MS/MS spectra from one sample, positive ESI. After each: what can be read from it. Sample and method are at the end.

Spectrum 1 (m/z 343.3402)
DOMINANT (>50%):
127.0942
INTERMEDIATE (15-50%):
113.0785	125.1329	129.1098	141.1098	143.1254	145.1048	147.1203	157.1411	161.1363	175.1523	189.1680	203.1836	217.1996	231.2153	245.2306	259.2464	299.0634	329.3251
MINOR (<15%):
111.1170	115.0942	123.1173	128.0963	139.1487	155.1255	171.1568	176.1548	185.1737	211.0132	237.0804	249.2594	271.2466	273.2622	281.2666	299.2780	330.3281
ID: By mass alone: 139.1487 C10H19+, 125.1329 C9H17+, 123.1173 C9H15+, 111.1170 C8H15+. It comes off at 30.8 min.

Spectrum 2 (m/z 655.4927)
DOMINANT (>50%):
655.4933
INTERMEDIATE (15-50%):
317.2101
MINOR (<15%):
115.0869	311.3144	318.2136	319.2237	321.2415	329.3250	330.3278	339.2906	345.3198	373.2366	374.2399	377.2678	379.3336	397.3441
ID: Ion formula probably C39H68NaO6+. It comes off at 30.1 min.
Assigned peaks: 655.4933 C39H68NaO6+ precursor; 339.2906 C21H39O3+; 319.2237 C18H32NaO3+

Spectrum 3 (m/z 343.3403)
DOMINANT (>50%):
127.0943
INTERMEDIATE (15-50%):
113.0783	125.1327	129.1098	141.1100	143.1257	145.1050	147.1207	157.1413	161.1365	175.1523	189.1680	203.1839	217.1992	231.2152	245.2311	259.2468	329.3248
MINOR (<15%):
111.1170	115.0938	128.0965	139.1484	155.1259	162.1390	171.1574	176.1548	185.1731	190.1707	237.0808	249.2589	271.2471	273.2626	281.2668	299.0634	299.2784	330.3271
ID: By mass alone: 139.1484 C10H19+, 125.1327 C9H17+, 111.1170 C8H15+. It comes off at 30.5 min.

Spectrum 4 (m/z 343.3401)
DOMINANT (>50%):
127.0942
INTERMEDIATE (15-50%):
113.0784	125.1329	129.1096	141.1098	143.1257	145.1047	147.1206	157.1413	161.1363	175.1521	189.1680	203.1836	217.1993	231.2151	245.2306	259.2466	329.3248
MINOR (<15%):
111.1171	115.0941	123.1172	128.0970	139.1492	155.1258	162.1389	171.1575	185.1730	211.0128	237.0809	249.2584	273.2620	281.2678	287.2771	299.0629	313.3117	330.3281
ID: By mass alone: 139.1492 C10H19+, 125.1329 C9H17+, 123.1172 C9H15+, 111.1171 C8H15+. It comes off at 28.9 min.

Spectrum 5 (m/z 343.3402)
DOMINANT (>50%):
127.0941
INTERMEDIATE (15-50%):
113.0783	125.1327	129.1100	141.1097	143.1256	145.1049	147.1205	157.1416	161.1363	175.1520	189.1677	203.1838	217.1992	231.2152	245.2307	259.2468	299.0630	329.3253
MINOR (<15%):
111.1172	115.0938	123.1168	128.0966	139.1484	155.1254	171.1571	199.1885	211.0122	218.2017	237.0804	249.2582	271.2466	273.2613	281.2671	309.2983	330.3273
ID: By mass alone: 139.1484 C10H19+, 125.1327 C9H17+, 123.1168 C9H15+, 111.1172 C8H15+. It comes off at 27.6 min.

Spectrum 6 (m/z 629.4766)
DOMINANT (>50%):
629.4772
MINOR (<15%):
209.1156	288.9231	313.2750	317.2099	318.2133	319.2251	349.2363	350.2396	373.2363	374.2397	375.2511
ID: Ion formula probably C37H66NaO6+. It comes off at 29.6 min.
Assigned peaks: 629.4772 C37H66NaO6+ precursor; 375.2511 C21H36NaO4+; 373.2363 C21H34NaO4+; 319.2251 C18H32NaO3+; 313.2750 C19H37O3+; 209.1156 C10H18NaO3+

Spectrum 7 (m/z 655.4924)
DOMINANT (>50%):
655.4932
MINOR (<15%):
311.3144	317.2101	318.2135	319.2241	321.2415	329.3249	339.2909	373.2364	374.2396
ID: Ion formula probably C39H68NaO6+. It comes off at 30.0 min.
Assigned peaks: 655.4932 C39H68NaO6+ precursor; 339.2909 C21H39O3+; 319.2241 C18H32NaO3+

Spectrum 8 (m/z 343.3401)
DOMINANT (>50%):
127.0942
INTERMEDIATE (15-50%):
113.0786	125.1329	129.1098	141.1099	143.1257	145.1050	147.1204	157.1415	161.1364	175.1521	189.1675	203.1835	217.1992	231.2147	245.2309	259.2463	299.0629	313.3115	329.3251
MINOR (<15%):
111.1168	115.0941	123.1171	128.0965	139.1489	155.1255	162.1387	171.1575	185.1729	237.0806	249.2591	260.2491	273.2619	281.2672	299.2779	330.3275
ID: By mass alone: 139.1489 C10H19+, 125.1329 C9H17+, 123.1171 C9H15+, 111.1168 C8H15+. It comes off at 29.1 min.

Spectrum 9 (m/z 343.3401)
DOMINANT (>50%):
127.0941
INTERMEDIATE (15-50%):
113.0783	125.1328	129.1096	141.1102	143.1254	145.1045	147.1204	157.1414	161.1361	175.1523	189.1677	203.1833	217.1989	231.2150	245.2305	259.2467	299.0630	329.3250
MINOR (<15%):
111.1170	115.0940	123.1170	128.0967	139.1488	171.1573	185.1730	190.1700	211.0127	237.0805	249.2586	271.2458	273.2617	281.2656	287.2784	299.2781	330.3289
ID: By mass alone: 139.1488 C10H19+, 125.1328 C9H17+, 123.1170 C9H15+, 111.1170 C8H15+. It comes off at 28.1 min.

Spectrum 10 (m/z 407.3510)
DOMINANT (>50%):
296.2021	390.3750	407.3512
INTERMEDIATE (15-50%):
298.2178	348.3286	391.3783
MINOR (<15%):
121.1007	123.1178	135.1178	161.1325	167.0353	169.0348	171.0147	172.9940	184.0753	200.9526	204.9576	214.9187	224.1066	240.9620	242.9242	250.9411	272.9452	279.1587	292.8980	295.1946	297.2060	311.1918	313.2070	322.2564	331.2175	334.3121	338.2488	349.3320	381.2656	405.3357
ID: By mass alone: 161.1325 C12H17+, 135.1178 C10H15+, 123.1178 C9H15+. It comes off at 27.8 min.

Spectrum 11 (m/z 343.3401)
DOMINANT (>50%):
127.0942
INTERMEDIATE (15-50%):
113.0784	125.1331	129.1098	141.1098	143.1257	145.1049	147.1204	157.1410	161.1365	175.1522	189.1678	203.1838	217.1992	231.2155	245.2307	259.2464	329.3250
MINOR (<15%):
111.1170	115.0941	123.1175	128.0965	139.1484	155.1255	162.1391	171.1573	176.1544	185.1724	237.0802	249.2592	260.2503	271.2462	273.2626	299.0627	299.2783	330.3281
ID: By mass alone: 139.1484 C10H19+, 125.1331 C9H17+, 123.1175 C9H15+, 111.1170 C8H15+. It comes off at 29.7 min.

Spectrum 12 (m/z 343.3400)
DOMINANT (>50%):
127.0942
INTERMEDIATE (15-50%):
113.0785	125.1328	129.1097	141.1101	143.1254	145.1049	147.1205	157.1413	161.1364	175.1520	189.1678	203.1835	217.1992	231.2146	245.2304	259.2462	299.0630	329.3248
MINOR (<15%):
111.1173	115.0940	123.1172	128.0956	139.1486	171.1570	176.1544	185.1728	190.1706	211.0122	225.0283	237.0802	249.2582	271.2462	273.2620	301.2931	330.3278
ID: By mass alone: 139.1486 C10H19+, 125.1328 C9H17+, 123.1172 C9H15+, 111.1173 C8H15+. It comes off at 28.3 min.

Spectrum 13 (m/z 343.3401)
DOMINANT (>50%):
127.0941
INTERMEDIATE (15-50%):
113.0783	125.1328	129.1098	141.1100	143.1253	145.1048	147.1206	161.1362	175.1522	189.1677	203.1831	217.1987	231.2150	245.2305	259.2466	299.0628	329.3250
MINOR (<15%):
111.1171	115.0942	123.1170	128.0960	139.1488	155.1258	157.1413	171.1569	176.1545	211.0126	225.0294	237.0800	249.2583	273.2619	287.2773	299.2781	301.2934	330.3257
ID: By mass alone: 139.1488 C10H19+, 125.1328 C9H17+, 123.1170 C9H15+, 111.1171 C8H15+. It comes off at 27.4 min.

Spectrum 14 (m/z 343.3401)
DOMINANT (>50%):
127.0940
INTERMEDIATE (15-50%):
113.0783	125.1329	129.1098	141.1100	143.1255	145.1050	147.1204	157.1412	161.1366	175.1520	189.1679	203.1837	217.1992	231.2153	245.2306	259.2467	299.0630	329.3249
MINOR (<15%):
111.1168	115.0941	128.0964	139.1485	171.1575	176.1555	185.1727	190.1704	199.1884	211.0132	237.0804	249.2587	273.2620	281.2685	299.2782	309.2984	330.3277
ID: By mass alone: 139.1485 C10H19+, 125.1329 C9H17+, 111.1168 C8H15+. It comes off at 30.0 min.

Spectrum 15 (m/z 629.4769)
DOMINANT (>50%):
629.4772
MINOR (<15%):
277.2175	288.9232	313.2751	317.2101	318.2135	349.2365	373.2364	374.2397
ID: Ion formula probably C37H66NaO6+. It comes off at 29.8 min.
Assigned peaks: 629.4772 C37H66NaO6+ precursor; 373.2364 C21H34NaO4+; 313.2751 C19H37O3+; 277.2175 C18H29O2+

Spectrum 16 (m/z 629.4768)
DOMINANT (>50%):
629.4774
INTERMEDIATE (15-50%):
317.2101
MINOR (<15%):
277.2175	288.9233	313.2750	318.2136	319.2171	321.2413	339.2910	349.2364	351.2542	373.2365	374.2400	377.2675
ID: Ion formula probably C37H66NaO6+. It comes off at 29.9 min.
Assigned peaks: 629.4774 C37H66NaO6+ precursor; 373.2365 C21H34NaO4+; 313.2750 C19H37O3+; 277.2175 C18H29O2+

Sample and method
Organism or sample type: Nocardia
Acquired on: maXis
Preparation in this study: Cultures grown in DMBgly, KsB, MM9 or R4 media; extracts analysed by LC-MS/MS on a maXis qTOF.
This injection: strain: IFM0406
Title: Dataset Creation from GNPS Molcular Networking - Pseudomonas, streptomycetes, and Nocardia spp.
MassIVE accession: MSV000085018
